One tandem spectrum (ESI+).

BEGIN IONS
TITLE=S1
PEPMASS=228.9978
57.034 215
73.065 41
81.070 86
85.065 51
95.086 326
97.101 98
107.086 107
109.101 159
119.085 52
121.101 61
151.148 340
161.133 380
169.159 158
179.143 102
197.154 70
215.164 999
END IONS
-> No annotation. Retention 20.0 min.

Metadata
Listed for the study as a whole: Synechococcus, environmental samples
Mass spectrometer: Q Exactive HF
Study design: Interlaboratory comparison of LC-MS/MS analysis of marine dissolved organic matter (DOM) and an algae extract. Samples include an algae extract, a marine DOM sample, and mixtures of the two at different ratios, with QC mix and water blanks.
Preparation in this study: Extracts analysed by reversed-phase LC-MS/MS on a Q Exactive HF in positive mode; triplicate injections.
Method: positive mode LC-MS/MS, Q Exactive HF
Study: DOM Interlab-LCMS 2021 - Lab24
Keywords: InterLab Study, DOM
Repository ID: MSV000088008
